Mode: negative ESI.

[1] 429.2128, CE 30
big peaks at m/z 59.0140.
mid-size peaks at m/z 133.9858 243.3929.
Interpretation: Tentative composition C21H33O9-. This scan alone may not settle the call. The spectrum may be mixed. RT = 16 s.
Peak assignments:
- 59.0140 = C2H3O2-

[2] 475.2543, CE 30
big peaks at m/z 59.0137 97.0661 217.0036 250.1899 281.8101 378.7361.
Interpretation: Tentative composition C23H39O10-. Another ion of the same compound would help confirm this. Much of the strong signal is not assigned to this ion. The spectrum may be mixed. RT = 16 s

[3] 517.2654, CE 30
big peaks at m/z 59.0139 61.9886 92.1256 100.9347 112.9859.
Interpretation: Tentative composition C25H41O11-. Another ion of the same compound would help confirm this. Much of the strong signal is not assigned to this ion. The spectrum may be mixed. RT = 16 s

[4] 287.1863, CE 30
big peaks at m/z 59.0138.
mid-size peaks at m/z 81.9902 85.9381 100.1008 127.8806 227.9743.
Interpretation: C15H27O5-; most likely C15H28O5 as [M-H]-. No structure assigned. The spectrum may be mixed. RT = 16 s.
Peak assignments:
- 59.0138 = C2H3O2-

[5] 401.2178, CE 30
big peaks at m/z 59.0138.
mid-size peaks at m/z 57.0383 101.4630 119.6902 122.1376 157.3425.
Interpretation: The ion is C20H33O8-. Much of the strong signal is not assigned to this ion. The spectrum may be mixed. RT = 17 s

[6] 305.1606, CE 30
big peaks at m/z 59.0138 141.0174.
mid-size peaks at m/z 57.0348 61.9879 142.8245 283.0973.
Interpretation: Tentative composition C14H25O7-. This scan alone may not settle the call. The spectrum may be mixed. RT = 17 s.
Peak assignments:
- 57.0348 = C3H5O-
- 59.0138 = C2H3O2-

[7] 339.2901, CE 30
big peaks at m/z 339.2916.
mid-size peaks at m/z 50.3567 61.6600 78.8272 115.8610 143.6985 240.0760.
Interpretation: Tentative composition C21H39O3-. This scan alone may not settle the call. The spectrum may be mixed. RT = 17 s

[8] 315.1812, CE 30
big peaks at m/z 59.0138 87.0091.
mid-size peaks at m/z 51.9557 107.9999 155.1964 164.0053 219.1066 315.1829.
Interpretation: The ion is C16H27O6-. This scan alone may not settle the call. The spectrum may be mixed. RT = 17 s.
Peak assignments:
- 59.0138 = C2H3O2-
- 87.0091 = C3H3O3-
- 315.1829 = C16H27O6- (precursor)

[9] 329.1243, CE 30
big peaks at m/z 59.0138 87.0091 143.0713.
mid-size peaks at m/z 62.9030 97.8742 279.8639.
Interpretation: Tentative composition C15H21O8-. This scan alone may not settle the call. The spectrum may be mixed. RT = 17 s.
Peak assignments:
- 59.0138 = C2H3O2-
- 87.0091 = C3H3O3-
- 143.0713 = C7H11O3-

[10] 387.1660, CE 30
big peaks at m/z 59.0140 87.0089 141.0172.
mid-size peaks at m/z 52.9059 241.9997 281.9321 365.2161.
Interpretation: The ion is C18H27O9-. This scan alone may not settle the call. The spectrum may be mixed. RT = 17 s

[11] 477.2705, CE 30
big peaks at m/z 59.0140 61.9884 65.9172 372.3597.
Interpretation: Tentative composition C23H41O10-. Another ion of the same compound would help confirm this. Much of the strong signal is not assigned to this ion. The spectrum may be mixed. RT = 17 s

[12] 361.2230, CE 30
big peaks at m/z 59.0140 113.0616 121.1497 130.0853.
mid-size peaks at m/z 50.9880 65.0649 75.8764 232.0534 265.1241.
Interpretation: Tentative composition C18H33O7-. Much of the strong signal is not assigned to this ion. The spectrum may be mixed. RT = 17 s

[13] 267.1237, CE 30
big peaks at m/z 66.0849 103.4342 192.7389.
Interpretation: Tentative composition C14H19O5-. Another ion of the same compound would help confirm this. The spectrum may be mixed. RT = 17 s

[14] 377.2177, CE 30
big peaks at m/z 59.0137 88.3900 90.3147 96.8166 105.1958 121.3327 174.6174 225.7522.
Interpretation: Tentative composition C18H33O8-. This scan alone may not settle the call. Much of the strong signal is not assigned to this ion. The spectrum may be mixed. RT = 18 s

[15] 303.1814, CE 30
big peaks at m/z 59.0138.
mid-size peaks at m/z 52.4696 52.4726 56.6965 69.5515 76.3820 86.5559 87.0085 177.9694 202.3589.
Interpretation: Tentative composition C15H27O6-. Much of the strong signal is not assigned to this ion. The spectrum may be mixed. RT = 18 s

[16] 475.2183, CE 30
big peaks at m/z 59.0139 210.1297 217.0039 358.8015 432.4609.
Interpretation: Tentative composition C22H35O11-. Another ion of the same compound would help confirm this. Much of the strong signal is not assigned to this ion. The spectrum may be mixed. RT = 18 s

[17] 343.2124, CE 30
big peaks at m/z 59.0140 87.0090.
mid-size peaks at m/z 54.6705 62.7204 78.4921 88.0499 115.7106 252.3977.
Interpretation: The ion is C18H31O6-. Much of the strong signal is not assigned to this ion. The spectrum may be mixed. RT = 19 s

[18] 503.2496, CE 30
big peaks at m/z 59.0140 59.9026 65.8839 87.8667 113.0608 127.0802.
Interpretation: Tentative composition C24H39O11-. Another ion of the same compound would help confirm this. Much of the strong signal is not assigned to this ion. The spectrum may be mixed. RT = 19 s

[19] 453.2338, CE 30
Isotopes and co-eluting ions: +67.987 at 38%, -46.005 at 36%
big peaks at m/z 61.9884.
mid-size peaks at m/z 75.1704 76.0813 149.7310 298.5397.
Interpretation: Tentative composition C20H37O11-. Another ion of the same compound would help confirm this. Much of the strong signal is not assigned to this ion. RT = 19 s

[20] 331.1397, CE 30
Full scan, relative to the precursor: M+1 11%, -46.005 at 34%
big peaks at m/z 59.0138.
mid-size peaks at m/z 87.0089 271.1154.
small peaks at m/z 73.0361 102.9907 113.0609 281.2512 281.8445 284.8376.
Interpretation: The ion is C15H23O8-. This scan alone may not settle the call. RT = 19 s.
Peak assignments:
- 59.0138 = C2H3O2-
- 87.0089 = C3H3O3-
- 113.0609 = C6H9O2-

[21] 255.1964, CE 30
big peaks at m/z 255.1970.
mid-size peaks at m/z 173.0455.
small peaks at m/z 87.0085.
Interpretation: Tentative composition C15H27O3-. The spectrum may be mixed. RT = 20 s

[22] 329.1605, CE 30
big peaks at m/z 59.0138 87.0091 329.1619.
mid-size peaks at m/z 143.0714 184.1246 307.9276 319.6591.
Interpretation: Tentative composition C16H25O7-. This scan alone may not settle the call. The spectrum may be mixed. RT = 20 s.
Peak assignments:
- 59.0138 = C2H3O2-
- 87.0091 = C3H3O3-
- 143.0714 = C7H11O3-
- 329.1619 = C16H25O7- (precursor)

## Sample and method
Source: Caenorhabditis elegans
Instrument: Thermo Orbitrap ID-X Tribrid
Genotype: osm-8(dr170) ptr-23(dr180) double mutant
Time: day 1 adult
Method: negative mode lipidomics, C18
Medium: NGM plates with OP50, 51 mM NaCl
Material: whole worms (day 1 adults)
This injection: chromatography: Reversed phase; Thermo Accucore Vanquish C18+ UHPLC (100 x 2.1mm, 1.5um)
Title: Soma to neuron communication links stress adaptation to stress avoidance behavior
